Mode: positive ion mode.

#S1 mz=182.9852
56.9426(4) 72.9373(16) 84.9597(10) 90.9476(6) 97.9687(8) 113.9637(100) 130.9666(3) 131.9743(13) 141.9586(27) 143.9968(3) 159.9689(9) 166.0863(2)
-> Reads as inorganic or metal-containing ion. tR 3.7 min.

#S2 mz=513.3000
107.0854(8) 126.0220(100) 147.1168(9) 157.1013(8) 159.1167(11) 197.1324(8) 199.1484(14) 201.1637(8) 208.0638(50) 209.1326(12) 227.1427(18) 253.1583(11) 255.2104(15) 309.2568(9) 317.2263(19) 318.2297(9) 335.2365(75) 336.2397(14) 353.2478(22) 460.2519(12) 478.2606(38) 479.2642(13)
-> Best ion formula, uncertain: C26H45N2O6S+. Another ion of the same compound would help confirm this. tR 3.6 min.
Fragment ions: m/z 478.2606 C26H40NO5S+ (loss of H2O + NH3); m/z 460.2519 C26H38NO4S+ (loss of 2 H2O + NH3); m/z 309.2568 C23H33+; m/z 255.2104 C19H27+; m/z 227.1427 C16H19O+; m/z 208.0638 C7H14NO4S+; m/z 201.1637 C15H21+; m/z 199.1484 C15H19+; m/z 197.1324 C15H17+; m/z 159.1167 C12H15+; m/z 157.1013 C12H13+; m/z 147.1168 C11H15+; m/z 126.0220 C2H8NO3S+; m/z 107.0854 C8H11+

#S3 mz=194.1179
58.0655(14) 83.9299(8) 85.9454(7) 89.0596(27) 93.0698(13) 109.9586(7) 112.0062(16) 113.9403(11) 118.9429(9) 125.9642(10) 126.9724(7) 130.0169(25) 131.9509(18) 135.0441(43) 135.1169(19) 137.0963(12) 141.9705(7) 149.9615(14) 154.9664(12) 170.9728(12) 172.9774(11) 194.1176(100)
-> Best ion formula, uncertain: C11H16NO2+. tR 3.5 min.

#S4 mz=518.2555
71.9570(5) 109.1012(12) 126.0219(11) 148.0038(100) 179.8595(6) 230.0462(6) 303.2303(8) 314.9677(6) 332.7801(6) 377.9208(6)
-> Likely formula C26H41NO6S ([M+Na]+, ion C26H41NNaO6S+). Likely class: Steroids and steroid derivatives. This scan alone may not settle the call. tR 3.6 min.
Fragment ions: m/z 303.2303 C18H32NaO2+; m/z 230.0462 C7H13NNaO4S+; m/z 126.0219 C2H8NO3S+; m/z 109.1012 C8H13+

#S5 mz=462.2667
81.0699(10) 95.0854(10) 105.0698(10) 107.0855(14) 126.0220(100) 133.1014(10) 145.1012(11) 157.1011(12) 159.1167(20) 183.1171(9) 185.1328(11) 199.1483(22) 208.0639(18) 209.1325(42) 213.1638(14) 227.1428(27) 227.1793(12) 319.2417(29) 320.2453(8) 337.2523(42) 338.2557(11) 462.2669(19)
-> Best ion formula, uncertain: C26H40NO4S+. May be an in-source fragment. tR 3.6 min.
Fragment ions: m/z 462.2669 precursor; m/z 337.2523 C24H33O+; m/z 319.2417 C24H31+; m/z 227.1793 C17H23+; m/z 227.1428 C16H19O+; m/z 213.1638 C16H21+; m/z 209.1325 C16H17+; m/z 208.0639 C7H14NO4S+; m/z 199.1483 C15H19+; m/z 185.1328 C14H17+; m/z 183.1171 C14H15+; m/z 159.1167 C12H15+; m/z 157.1011 C12H13+; m/z 145.1012 C11H13+; m/z 133.1014 C10H13+; m/z 126.0220 C2H8NO3S+; m/z 107.0855 C8H11+; m/z 105.0698 C8H9+; m/z 95.0854 C7H11+; m/z 81.0699 C6H9+

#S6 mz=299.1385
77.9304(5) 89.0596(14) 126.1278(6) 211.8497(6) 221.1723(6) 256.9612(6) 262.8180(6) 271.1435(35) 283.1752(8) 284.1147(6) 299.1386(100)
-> Best ion formula, uncertain: C17H19N2O3+. tR 3.8 min.
Fragment ions: m/z 299.1386 precursor; m/z 284.1147 C16H16N2O3+•; m/z 271.1435 C16H19N2O2+ (loss of CO)
Ranked candidates for C17H18N2O3 [M+H]+: CCc1cc(C=O)c(=O)[nH]c1-c1ccc2c(c1)OCCN2C: 11%; not listed: 89%

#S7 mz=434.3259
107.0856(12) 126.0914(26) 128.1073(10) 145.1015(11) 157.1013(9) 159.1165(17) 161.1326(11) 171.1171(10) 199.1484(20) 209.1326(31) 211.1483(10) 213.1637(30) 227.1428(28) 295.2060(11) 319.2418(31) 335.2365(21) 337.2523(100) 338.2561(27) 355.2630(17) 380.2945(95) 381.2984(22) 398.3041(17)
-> [M+H-H2O]+ of C26H45NO5; best candidate, uncertain: CC(CCC(=O)OCCN)C1CCC2C3C(O)CC4CC(O)CCC4(C)C3CC(O)C12C. Likely class: Steroids and steroid derivatives. tR 3.6 min.
Fragment ions: m/z 398.3041 C26H40NO2+ (loss of 2 H2O); m/z 380.2945 C26H38NO+ (loss of 3 H2O); m/z 355.2630 C24H35O2+ (loss of C2H9NO2); m/z 337.2523 C24H33O+ (loss of C2H11NO3); m/z 335.2365 C24H31O+ (loss of C2H13NO3); m/z 319.2418 C24H31+; m/z 227.1428 C16H19O+; m/z 213.1637 C16H21+; m/z 211.1483 C16H19+; m/z 209.1326 C16H17+; m/z 199.1484 C15H19+; m/z 171.1171 C13H15+; m/z 161.1326 C12H17+; m/z 159.1165 C12H15+; m/z 157.1013 C12H13+; m/z 145.1015 C11H13+; m/z 128.1073 C7H14NO+; m/z 126.0914 C7H12NO+; m/z 107.0856 C8H11+
Ranked candidates for C26H45NO5 [M+H-H2O]+: CC(CCC(=O)OCCN)C1CCC2C3C(O)CC4CC(O)CCC4(C)C3CC(O)C12C: 68%; not listed: 32%

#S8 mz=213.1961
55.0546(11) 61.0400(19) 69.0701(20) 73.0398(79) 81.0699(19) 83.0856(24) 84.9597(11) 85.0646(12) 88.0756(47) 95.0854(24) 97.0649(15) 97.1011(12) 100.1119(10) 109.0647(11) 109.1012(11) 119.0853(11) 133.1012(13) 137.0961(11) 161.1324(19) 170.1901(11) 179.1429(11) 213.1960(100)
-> Best ion formula, uncertain: C12H25N2O+. tR 3.7 min.
Fragment ions: m/z 213.1960 precursor; m/z 170.1901 C11H24N+ (loss of HNCO); m/z 109.1012 C8H13+; m/z 109.0647 C7H9O+; m/z 100.1119 C6H14N+; m/z 97.1011 C7H13+; m/z 97.0649 C6H9O+; m/z 95.0854 C7H11+; m/z 88.0756 C4H10NO+; m/z 85.0646 C5H9O+; m/z 83.0856 C6H11+; m/z 81.0699 C6H9+; m/z 73.0398 C2H5N2O+; m/z 69.0701 C5H9+; m/z 55.0546 C4H7+
Ranked candidates for C12H24N2O [M+H]+: C=CCCCCCCCCCNC(N)=O (in silico): 11%; 4-ethyl-4-(3-methylpentyl)-1,3-diazinan-2-one, CCC(C)CCC1(CC)CCNC(=O)N1: 3%; not listed: 86%

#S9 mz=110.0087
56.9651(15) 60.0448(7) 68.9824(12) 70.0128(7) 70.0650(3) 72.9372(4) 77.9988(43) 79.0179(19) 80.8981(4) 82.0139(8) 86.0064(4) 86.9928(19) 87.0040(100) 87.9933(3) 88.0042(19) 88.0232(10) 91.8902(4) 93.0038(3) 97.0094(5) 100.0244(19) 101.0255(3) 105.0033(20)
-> Likely magnesium adduct ion: MgC3H4NO2+. tR 3.5 min.

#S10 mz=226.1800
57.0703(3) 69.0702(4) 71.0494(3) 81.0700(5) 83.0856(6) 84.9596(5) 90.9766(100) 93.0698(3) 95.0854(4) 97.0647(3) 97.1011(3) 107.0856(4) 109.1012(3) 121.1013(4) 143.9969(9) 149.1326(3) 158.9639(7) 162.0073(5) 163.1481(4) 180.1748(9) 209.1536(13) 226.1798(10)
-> Best ion formula, uncertain: C13H24NO2+. Much of the strong signal is not assigned to this ion. tR 3.8 min.

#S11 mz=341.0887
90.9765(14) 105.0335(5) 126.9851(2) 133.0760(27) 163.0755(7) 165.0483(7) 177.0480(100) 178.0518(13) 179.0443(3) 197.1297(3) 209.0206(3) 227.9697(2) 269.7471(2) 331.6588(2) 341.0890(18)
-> Likely formula C17H16N4S2 ([M+H]+, ion C17H17N4S2+). Likely class: Benzimidazoles. tR 3.5 min.
Fragment ions: m/z 341.0890 precursor; m/z 177.0480 C9H9N2S+; m/z 165.0483 C8H9N2S+; m/z 133.0760 C8H9N2+
Ranked candidates for C17H16N4S2 [M+H]+: Cc1ccc2nc(SCSc3nc4ccc(C)cc4[nH]3)[nH]c2c1 (in silico): 14%; Cn1c(SCSc2nc3ccccc3n2C)nc2ccccc21: 8%; not listed: 78%

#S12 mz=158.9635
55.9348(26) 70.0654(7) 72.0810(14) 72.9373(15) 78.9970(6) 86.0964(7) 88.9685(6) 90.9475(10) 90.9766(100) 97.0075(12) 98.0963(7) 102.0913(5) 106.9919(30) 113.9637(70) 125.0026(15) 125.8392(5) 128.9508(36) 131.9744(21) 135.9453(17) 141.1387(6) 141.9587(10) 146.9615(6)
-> No confident match or formula. tR 3.8 min.

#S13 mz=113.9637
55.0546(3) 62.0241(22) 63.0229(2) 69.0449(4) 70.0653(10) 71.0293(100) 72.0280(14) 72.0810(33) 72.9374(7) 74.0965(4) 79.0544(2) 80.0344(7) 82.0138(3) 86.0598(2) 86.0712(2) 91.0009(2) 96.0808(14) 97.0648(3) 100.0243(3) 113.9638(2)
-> Unassigned. tR 3.6 min.

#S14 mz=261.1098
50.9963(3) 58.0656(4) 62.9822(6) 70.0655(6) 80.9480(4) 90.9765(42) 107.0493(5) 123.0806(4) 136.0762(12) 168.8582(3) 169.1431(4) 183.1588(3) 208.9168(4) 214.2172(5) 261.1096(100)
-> By mass alone: 136.0762 C8H10NO+, 123.0806 C8H11O+, 107.0493 C7H7O+, 70.0655 C4H8N+, 58.0656 C3H8N+. Commonly read as 136.0762 (tyrosine immonium), 70.0655 (proline immonium), though other structures fit. tR 3.8 min.

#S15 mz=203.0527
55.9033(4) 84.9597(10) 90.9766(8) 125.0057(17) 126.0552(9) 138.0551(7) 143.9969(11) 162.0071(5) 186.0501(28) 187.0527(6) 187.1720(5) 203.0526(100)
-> The ion is C12H11OS+. This scan alone may not settle the call. tR 3.8 min.

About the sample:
Sample origin: Mus sp.
Acquired on: Q Exactive
Preparation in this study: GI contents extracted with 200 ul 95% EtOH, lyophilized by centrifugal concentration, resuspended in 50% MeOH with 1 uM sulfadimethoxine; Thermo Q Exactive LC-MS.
Material: small intestine lumen contents
Dataset: Mice GI lumen contents
